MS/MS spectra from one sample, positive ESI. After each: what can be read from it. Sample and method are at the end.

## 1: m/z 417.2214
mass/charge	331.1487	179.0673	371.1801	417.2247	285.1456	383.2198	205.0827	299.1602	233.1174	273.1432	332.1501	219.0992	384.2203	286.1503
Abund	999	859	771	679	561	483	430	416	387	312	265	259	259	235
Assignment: Best ion formula, uncertain: C22H34NaO6+. A better scan would help confirm this. Confidence 0.55. Retention 5.6 min.
Peaks: 417.2247 = precursor; 371.1801 = C20H28NaO5+ loss of C2H6O; 331.1487 = C17H24NaO5+ loss of C5H10O; 299.1602 = C17H24NaO3+; 285.1456 = C16H22NaO3+; 273.1432 = C15H22NaO3+; 205.0827 = C10H14NaO3+; 179.0673 = C8H12NaO3+

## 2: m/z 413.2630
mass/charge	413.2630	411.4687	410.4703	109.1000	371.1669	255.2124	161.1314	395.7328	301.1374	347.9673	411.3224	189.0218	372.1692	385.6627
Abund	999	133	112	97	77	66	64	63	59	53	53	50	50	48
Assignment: Best ion formula, uncertain: C24H38NaO4+. A better scan would help confirm this. Retention 10.1 min.

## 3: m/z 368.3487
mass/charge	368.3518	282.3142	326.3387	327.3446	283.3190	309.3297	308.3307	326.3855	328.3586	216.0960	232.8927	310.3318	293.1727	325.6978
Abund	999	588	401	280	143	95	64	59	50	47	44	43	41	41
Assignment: Best ion formula, uncertain: C23H46NO2+. Confidence 0.79. Retention 11.2 min.
Peaks: 368.3518 = precursor; 326.3387 = C21H44NO+ loss of C2H2O; 308.3307 = C21H42N+ loss of C2H4O2; 282.3142 = C19H40N+ loss of C4H6O2

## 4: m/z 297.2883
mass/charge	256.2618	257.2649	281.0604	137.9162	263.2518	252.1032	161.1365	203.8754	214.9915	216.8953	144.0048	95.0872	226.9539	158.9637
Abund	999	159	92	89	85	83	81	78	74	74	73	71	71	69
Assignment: Best ion formula, uncertain: C18H37N2O+. A better scan would help confirm this. Confidence 0.69. Retention 9.4 min.
Peaks: 256.2618 = C16H34NO+ loss of C2H3N; 95.0872 = C7H11+

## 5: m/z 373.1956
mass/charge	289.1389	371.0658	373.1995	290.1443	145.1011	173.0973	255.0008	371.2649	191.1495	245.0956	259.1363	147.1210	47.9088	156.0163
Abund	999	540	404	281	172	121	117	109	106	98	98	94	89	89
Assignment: Best ion formula, uncertain: C20H30NaO5+. A better scan would help confirm this. Confidence 0.69. Retention 3.3 min.
Peaks: 373.1995 = precursor; 289.1389 = C15H22NaO4+ loss of C5H8O; 173.0973 = C12H13O+; 145.1011 = C11H13+

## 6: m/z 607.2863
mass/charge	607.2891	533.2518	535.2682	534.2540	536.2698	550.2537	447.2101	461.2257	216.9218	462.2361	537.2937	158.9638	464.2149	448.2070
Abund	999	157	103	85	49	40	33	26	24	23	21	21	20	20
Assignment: Best ion formula, uncertain: C36H39N4O5+. This ion alone may not settle the call. Confidence 0.57. Retention 9.0 min.
Peaks: 607.2891 = precursor; 550.2537 = C35H36NO5+ loss of CH3N3; 535.2682 = C33H35N4O3+ loss of C3H4O2; 533.2518 = C33H33N4O3+ loss of C3H6O2; 462.2361 = C27H32N3O4+; 461.2257 = C31H29N2O2+

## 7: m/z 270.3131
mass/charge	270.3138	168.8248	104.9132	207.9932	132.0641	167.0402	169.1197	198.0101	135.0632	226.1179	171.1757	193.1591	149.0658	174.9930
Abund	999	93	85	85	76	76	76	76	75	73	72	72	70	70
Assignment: Best ion formula, uncertain: C18H40N+. A better scan would help confirm this. Retention 6.6 min.

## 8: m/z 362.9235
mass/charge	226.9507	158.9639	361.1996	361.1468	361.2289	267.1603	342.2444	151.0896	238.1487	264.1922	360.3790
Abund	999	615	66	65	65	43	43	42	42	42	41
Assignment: Reads as inorganic or metal-containing ion. Confidence 0.80. Retention 11.7 min.

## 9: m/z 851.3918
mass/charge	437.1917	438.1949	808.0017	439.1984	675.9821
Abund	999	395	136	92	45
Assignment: Best ion formula, uncertain: C48H60NaO12+. Confidence 0.79. Retention 3.8 min.

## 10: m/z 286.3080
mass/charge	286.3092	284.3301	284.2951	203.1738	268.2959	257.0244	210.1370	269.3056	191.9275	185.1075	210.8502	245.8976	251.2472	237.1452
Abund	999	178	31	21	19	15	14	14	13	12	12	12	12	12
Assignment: Best ion formula, uncertain: C18H40NO+. A better scan would help confirm this. Retention 7.1 min.

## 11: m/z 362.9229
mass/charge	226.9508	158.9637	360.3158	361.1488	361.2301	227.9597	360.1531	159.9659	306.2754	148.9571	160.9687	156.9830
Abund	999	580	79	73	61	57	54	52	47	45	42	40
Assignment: Reads as inorganic or metal-containing ion. Confidence 0.80. Retention 12.3 min.

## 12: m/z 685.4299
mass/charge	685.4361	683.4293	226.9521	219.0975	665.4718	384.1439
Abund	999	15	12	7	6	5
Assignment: Best ion formula, uncertain: C42H63NaO4P+. This ion alone may not settle the call. Retention 11.9 min.

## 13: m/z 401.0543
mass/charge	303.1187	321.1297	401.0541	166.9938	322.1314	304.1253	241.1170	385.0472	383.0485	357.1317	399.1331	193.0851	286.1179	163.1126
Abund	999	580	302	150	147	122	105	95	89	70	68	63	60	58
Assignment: Best ion formula, uncertain: C24H18BrO+. Confidence 0.55. Retention 3.0 min.
Chance of each structure for C24H17BrO [M+H]+: 7-bromo-5-(4-methylphenyl)-11H-benzo[b]fluoren-11-ol, Cc1ccc(-c2c3c(cc4ccc(Br)cc24)C(O)c2ccccc2-3)cc1, p=0.16; 2-(2-bromo-4,5-diphenylphenyl)phenol, Oc1ccccc1-c1cc(-c2ccccc2)c(-c2ccccc2)cc1Br, p=0.11; 4-(4-bromophenyl)-2,6-diphenylphenol, Oc1c(-c2ccccc2)cc(-c2ccc(Br)cc2)cc1-c1ccccc1, p=0.08; 4-(2-bromophenyl)-2,6-diphenylphenol, Oc1c(-c2ccccc2)cc(-c2ccccc2Br)cc1-c1ccccc1, p=0.06; 4-bromo-2,3,5-triphenylphenol, Oc1cc(-c2ccccc2)c(Br)c(-c2ccccc2)c1-c1ccccc1, p=0.06; not listed, p=0.53
Peaks: 401.0541 = precursor; 321.1297 = C24H17O+ loss of HBr; 303.1187 = C24H15+ loss of H3BrO

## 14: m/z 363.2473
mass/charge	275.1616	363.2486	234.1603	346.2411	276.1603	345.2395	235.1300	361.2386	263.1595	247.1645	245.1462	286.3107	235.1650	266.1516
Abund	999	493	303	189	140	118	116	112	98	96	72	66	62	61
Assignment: Likely formula C20H36O4 ([M+Na]+, ion C20H36NaO4+). A better scan would help confirm this. Confidence 0.73. Retention 7.9 min.
Peaks: 363.2486 = precursor; 345.2395 = C20H34NaO3+ loss of H2O; 275.1616 = C15H24NaO3+ loss of C5H12O; 263.1595 = C14H24NaO3+; 247.1645 = C14H24NaO2+; 235.1300 = C12H20NaO3+

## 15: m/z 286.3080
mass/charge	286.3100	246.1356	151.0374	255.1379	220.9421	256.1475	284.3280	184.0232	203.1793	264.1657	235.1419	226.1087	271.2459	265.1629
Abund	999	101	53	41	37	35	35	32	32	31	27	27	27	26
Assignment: Best ion formula, uncertain: C18H40NO+. A better scan would help confirm this. Retention 7.6 min.

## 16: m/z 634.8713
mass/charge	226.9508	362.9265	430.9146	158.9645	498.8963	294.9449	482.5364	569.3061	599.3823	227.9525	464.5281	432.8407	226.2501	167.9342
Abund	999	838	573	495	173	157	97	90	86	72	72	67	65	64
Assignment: Reads as inorganic or metal-containing ion. Confidence 0.80. Retention 12.2 min.

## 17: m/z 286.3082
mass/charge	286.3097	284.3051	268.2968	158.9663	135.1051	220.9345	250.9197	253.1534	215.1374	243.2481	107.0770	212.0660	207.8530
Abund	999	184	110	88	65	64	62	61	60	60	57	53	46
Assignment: Best ion formula, uncertain: C18H40NO+. A better scan would help confirm this. Retention 8.6 min.

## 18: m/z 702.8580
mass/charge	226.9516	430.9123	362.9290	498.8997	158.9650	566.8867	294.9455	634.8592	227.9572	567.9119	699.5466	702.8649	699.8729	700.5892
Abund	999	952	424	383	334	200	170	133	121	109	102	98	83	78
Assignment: Probably not a sample metabolite as such: salt cluster ion, C10H6O16F6Na9+. Confidence 0.91. Retention 12.3 min.

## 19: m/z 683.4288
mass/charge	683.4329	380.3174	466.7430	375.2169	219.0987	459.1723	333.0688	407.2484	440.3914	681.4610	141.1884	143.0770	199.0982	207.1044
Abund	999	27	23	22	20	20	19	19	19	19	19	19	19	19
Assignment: Best ion formula, uncertain: C35H64NaO11+. This ion alone may not settle the call. Retention 6.3 min.

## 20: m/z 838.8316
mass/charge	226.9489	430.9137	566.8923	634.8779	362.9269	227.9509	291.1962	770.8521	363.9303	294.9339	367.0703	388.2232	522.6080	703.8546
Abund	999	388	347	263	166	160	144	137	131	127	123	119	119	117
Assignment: Probably not a sample metabolite as such: salt cluster ion, C12H8O20F6Na11+. A better scan would help confirm this. Confidence 0.81. Retention 11.3 min.

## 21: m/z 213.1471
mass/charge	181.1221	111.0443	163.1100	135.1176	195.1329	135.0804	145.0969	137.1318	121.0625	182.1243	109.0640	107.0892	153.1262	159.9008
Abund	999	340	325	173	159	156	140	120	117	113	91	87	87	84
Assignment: Best ion formula, uncertain: C12H21O3+. Confidence 0.75. Retention 4.2 min.
Peaks: 181.1221 = C11H17O2+ loss of CH4O; 163.1100 = C11H15O+ loss of CH6O2; 153.1262 = C10H17O+ loss of C2H4O2; 137.1318 = C10H17+ loss of C2H4O3; 135.1176 = C10H15+ loss of C2H6O3; 135.0804 = C9H11O+ loss of C3H10O2; 111.0443 = C6H7O2+; 109.0640 = C7H9O+

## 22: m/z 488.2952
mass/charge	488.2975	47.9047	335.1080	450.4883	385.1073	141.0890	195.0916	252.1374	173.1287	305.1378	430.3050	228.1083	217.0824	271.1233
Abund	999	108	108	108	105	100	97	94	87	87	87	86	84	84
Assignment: Best ion formula, uncertain: C26H43NNaO6+. A better scan would help confirm this. Retention 3.1 min.

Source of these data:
Organism or sample type: Cyanobacteria
Instrument: maXis
Preparation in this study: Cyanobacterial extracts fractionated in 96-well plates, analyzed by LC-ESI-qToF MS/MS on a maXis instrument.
Method: LC-ESI-qToF MS/MS, maXis
Data set: Cyanobacteria
Repository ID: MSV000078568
